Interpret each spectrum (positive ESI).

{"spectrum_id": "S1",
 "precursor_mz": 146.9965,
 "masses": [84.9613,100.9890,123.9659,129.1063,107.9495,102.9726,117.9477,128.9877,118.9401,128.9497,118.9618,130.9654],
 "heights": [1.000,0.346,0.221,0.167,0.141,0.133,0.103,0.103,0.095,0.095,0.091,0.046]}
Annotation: Likely inorganic or metal-containing ion. Observed at 1.3 min.

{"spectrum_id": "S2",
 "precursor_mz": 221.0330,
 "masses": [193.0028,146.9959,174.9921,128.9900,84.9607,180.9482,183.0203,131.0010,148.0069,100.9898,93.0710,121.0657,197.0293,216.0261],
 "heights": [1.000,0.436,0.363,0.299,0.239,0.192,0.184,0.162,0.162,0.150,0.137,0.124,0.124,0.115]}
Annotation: Losses from the precursor: C2H4 to 193.0028, C2H6O to 174.9921. Formula: undetermined. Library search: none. Observed at 1.9 min.

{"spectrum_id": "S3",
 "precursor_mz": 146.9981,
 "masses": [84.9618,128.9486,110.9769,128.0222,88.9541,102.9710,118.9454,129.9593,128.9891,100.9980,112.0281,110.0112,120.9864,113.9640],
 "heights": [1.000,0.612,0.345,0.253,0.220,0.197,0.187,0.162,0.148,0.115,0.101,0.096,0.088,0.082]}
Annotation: Losses from the precursor: 2 H2O to 110.9769. Formula: undetermined. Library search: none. Observed at 2.7 min.

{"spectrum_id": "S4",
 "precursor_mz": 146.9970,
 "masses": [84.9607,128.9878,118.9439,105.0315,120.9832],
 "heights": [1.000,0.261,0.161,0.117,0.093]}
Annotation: Likely inorganic or metal-containing ion. Observed at 1.9 min.

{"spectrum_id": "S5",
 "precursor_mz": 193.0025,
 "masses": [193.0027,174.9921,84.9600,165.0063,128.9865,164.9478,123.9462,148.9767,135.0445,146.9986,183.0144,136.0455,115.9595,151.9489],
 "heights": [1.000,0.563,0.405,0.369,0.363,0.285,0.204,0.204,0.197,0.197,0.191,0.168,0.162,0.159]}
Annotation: Losses from the precursor: H2O to 174.9921, CH2O2 + H2O to 128.9865. Formula: undetermined. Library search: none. Observed at 1.5 min.

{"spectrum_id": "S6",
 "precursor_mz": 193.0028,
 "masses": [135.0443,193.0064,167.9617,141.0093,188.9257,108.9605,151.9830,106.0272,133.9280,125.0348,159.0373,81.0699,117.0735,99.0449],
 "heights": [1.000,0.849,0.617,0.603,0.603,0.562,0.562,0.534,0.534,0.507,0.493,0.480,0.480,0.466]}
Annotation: Formula: undetermined. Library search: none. Observed at 3.4 min.

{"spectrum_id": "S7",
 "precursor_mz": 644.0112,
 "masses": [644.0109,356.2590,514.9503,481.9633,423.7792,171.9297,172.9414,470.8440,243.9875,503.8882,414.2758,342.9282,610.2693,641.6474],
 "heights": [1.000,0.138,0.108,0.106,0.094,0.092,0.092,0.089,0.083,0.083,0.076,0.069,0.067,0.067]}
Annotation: Likely inorganic or metal-containing ion. Observed at 2.0 min.

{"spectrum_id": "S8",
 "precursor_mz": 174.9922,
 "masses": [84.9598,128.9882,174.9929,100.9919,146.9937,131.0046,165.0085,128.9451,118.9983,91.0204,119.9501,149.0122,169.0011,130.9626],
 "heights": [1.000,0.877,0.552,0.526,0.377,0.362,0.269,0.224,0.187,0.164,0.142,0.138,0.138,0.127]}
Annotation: Likely calcium adduct ion: CaC4H7O5+. Observed at 2.6 min.

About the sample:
Instrument: maXis 4G
Run type: blank
Data set: Nobel twin study blood plasma
Keywords: blood, serum, twins, NAFLD, Cirrhosis
